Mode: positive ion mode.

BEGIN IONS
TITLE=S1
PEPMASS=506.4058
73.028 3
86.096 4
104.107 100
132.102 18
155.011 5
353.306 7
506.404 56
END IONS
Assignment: Low-mass fragments fit 132.102 C6H14NO2+, 104.107 C5H14NO+. Ranked ion formulas (unconfirmed): C27H56NO7+, score 0.80. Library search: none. Eluted at 13.5 min.

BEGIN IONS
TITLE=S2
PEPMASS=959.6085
339.290 100 C21H39O3+
340.293 22
480.309 44 C23H47NO7P+
959.608 7 precursor
END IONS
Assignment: Tentative composition C46H93N2O14P2+. Class: Glycerophospholipids. Eluted at 12.8 min.

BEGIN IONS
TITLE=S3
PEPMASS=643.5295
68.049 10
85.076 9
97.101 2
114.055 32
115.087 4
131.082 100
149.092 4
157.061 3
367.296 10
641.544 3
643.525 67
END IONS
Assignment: Low-mass fragments fit 131.082 C5H11N2O2+, 114.055 C5H8NO2+, 85.076 C4H9N2+, 68.049 C4H6N+. Formula: undetermined. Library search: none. Eluted at 13.8 min.

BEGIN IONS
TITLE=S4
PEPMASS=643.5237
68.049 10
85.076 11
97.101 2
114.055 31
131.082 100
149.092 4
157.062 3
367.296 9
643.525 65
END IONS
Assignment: Low-mass fragments fit 131.082 C5H11N2O2+, 114.055 C5H8NO2+, 85.076 C4H9N2+, 68.049 C4H6N+. Formula: undetermined. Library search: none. Eluted at 13.8 min.

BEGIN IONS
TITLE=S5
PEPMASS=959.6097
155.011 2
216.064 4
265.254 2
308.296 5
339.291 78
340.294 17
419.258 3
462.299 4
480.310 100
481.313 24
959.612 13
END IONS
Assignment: Composition C46H93N2O14P2+; not identified further. Eluted at 13.1 min.

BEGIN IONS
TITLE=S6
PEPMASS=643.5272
68.049 10 C4H6N+
85.076 11 C4H9N2+
114.055 33 C5H8NO2+
115.087 5 C5H11N2O+
131.082 100 C5H11N2O2+
149.092 6 C5H13N2O3+
157.062 3
349.287 3
367.296 10 C21H39N2O3+
385.306 3
643.525 65 precursor
END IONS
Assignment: Likely formula C36H70N2O7 ([M+H]+, ion C36H71N2O7+). This scan alone may not settle the call. Eluted at 14.1 min.

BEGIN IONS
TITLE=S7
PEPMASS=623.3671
110.061 5 C6H8NO+
127.087 28 C6H11N2O+
173.093 100 C7H13N2O3+
353.307 10
393.972 4
623.368 48 precursor
END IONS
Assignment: Tentative composition C29H56N2O10P+. Eluted at 13.2 min.

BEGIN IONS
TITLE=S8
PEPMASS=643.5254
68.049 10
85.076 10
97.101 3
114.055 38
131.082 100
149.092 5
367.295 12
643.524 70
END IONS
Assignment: Ranked ion formulas (unconfirmed): C36H71N2O7+, score 0.56. If C36H71N2O7+: fragment formulas: 367.295 C21H39N2O3+, 149.092 C5H13N2O3+, 131.082 C5H11N2O2+, 114.055 C5H8NO2+, 85.076 C4H9N2+, 68.049 C4H6N+. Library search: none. Eluted at 13.9 min.

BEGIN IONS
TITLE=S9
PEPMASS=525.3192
69.070 2
83.086 7 C6H11+
95.086 8 C7H11+
98.985 15 H4O4P+
109.101 6 C8H13+
121.101 3
135.117 4
155.011 12 C3H8O5P+
184.074 13 C9H12O4+•
247.058 4 C6H16O8P+
353.305 100 C22H41O3+
489.298 8 C25H46O7P+ (loss of 2 H2O)
523.358 7
END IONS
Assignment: A weak lead: LPG 19:1, C25H49O9P, [M+H]+. Eluted at 13.6 min.

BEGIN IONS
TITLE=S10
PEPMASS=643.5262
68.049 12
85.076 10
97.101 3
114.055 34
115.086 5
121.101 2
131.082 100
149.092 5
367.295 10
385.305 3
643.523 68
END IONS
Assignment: Ranked ion formulas (unconfirmed): C36H71N2O7+, score 0.79. If C36H71N2O7+: assigned ions: 367.295 C21H39N2O3+, 149.092 C5H13N2O3+, 131.082 C5H11N2O2+, 115.086 C5H11N2O+, 114.055 C5H8NO2+, 85.076 C4H9N2+, 68.049 C4H6N+. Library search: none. Eluted at 13.9 min.

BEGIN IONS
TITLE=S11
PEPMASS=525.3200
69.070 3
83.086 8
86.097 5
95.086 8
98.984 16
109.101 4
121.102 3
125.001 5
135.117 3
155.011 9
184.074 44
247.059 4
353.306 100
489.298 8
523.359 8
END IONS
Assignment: Low-mass fragments fit 95.086 C7H11+, 83.086 C6H11+. Formula: undetermined. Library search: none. Eluted at 12.8 min.

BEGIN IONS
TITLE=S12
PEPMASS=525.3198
69.070 5 C5H9+
83.085 12 C6H11+
95.086 13 C7H11+
98.984 24 H4O4P+
109.102 8 C8H13+
121.102 5 C9H13+
135.117 5 C10H15+
149.133 3
155.011 14 C3H8O5P+
173.022 8 C3H10O6P+
184.074 13 C9H12O4+•
247.058 5 C6H16O8P+
353.305 100 C22H41O3+
489.298 7 C25H46O7P+ (loss of 2 H2O)
523.359 5
END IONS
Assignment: A weak lead: LPG 19:1, C25H49O9P, [M+H]+. Eluted at 13.6 min.

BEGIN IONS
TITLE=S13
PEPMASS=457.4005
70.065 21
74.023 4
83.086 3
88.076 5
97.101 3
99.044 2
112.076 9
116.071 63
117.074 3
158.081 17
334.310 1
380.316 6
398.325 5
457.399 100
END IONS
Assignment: Ranked ion formulas (unconfirmed): C26H53N2O4+, score 0.79. Top candidate: [M+H]+ of C26H52N2O4. If C26H53N2O4+: assigned ions: 380.316 C23H42NO3+, 158.081 C7H12NO3+, 116.071 C5H10NO2+, 112.076 C6H10NO+, 97.101 C7H13+, 88.076 C4H10NO+, 83.086 C6H11+, 74.023 C2H4NO2+, 70.065 C4H8N+. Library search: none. Eluted at 13.9 min.

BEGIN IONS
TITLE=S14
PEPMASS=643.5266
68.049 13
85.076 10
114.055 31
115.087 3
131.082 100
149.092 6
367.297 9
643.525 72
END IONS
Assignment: Ranked ion formulas (unconfirmed): C36H71N2O7+, score 0.83. If C36H71N2O7+: peaks explained: 367.297 C21H39N2O3+, 149.092 C5H13N2O3+, 131.082 C5H11N2O2+, 114.055 C5H8NO2+, 85.076 C4H9N2+, 68.049 C4H6N+. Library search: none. Eluted at 13.6 min.

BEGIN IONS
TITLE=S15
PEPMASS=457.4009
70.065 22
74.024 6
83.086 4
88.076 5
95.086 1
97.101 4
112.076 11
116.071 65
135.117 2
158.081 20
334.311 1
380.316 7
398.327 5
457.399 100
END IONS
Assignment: Ranked ion formulas (unconfirmed): C26H53N2O4+, score 0.79. Top candidate: [M+H]+ of C26H52N2O4. If C26H53N2O4+: fragment formulas: 398.327 C23H44NO4+, 380.316 C23H42NO3+, 158.081 C7H12NO3+, 116.071 C5H10NO2+, 112.076 C6H10NO+, 97.101 C7H13+, 88.076 C4H10NO+, 83.086 C6H11+, 74.024 C2H4NO2+, 70.065 C4H8N+. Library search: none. Eluted at 13.9 min.

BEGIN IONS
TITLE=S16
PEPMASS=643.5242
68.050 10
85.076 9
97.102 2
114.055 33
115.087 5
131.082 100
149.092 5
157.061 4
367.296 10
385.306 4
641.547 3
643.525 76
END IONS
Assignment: Low-mass fragments fit 149.092 C5H13N2O3+, 131.082 C5H11N2O2+, 114.055 C5H8NO2+, 85.076 C4H9N2+, 68.050 C4H6N+. Ranked ion formulas (unconfirmed): C36H71N2O7+, score 0.18. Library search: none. Eluted at 14.4 min.

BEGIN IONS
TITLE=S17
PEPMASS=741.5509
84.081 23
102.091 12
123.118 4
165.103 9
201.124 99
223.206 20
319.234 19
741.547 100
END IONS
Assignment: Low-mass fragments fit 102.091 C5H12NO+, 84.081 C5H10N+. Formula: undetermined. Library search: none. Eluted at 12.7 min.

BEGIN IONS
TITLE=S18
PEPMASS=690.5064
71.085 7 C5H11+
81.069 20 C6H9+
95.085 27 C7H11+
97.101 15 C7H13+
109.101 18 C8H13+
121.101 17 C9H13+
123.117 15 C9H15+
135.117 15 C10H15+
151.148 5 C11H19+
219.212 4
237.221 10 C16H29O+
299.256 3
535.470 100
547.471 15 C35H63O4+
690.505 73 precursor
END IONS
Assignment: Composition C37H73NO8P+; not identified further. Class: Glycerophospholipids. Eluted at 13.9 min.

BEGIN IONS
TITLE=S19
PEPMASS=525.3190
69.070 5 C5H9+
83.086 11 C6H11+
95.086 11 C7H11+
97.102 8 C7H13+
98.984 15 H4O4P+
109.101 5 C8H13+
121.102 5 C9H13+
135.117 4
149.133 2
155.011 8 C3H8O5P+
173.022 5 C3H10O6P+
247.059 3
353.306 100 C22H41O3+
489.298 4 C25H46O7P+ (loss of 2 H2O)
END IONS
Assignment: A weak lead: LPG 19:1, C25H49O9P, [M+H]+. Eluted at 12.6 min.

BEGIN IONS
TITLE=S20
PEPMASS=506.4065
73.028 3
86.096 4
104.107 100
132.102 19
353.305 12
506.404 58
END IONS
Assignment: Low-mass fragments fit 132.102 C6H14NO2+, 104.107 C5H14NO+. Ranked ion formulas (unconfirmed): C27H56NO7+, score 0.17. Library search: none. Eluted at 13.5 min.

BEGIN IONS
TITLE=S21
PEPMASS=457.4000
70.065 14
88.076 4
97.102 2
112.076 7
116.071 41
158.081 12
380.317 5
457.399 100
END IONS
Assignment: Ranked ion formulas (unconfirmed): C26H53N2O4+, score 0.76. Top candidate: [M+H]+ of C26H52N2O4. If C26H53N2O4+: peaks explained: 380.317 C23H42NO3+, 158.081 C7H12NO3+, 116.071 C5H10NO2+, 112.076 C6H10NO+, 97.102 C7H13+, 88.076 C4H10NO+, 70.065 C4H8N+. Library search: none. Eluted at 13.2 min.

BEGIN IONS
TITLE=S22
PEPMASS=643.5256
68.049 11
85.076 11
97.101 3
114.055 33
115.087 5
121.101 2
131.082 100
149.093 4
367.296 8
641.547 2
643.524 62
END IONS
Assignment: Ranked ion formulas (unconfirmed): C36H71N2O7+, score 0.80. If C36H71N2O7+: peaks explained: 367.296 C21H39N2O3+, 131.082 C5H11N2O2+, 115.087 C5H11N2O+, 114.055 C5H8NO2+, 85.076 C4H9N2+, 68.049 C4H6N+. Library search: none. Eluted at 14.3 min.

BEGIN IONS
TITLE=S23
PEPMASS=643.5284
68.049 10 C4H6N+
85.076 11 C4H9N2+
97.101 2
114.055 31 C5H8NO2+
115.087 4
131.082 100 C5H11N2O2+
149.092 5 C5H13N2O3+
157.062 3
367.296 12 C21H39N2O3+
385.307 3
641.546 3
643.525 73 precursor
END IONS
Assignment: Likely formula C36H70N2O7 ([M+H]+, ion C36H71N2O7+). This scan alone may not settle the call. Eluted at 14.1 min.

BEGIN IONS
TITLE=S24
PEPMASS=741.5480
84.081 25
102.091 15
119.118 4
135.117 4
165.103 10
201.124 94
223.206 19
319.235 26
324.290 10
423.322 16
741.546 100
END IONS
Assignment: Low-mass fragments fit 165.103 C9H13N2O+, 102.091 C5H12NO+, 84.081 C5H10N+. Formula: undetermined. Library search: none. Eluted at 12.7 min.

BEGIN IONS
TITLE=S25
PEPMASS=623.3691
110.061 3
127.087 30 C6H11N2O+
173.092 100 C7H13N2O3+
289.945 3
353.306 9 C22H41O3+
393.971 3
455.988 2
540.007 7
623.364 47 precursor
END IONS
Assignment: Tentative composition C29H56N2O10P+. Eluted at 13.3 min.

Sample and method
Sample origin: Halomonas
Mass spectrometer: impact II
Preparation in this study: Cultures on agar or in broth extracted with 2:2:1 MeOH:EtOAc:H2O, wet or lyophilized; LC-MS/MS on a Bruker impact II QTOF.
This injection: medium: agar; extract: Wet; strain: Cn-5-12
Project: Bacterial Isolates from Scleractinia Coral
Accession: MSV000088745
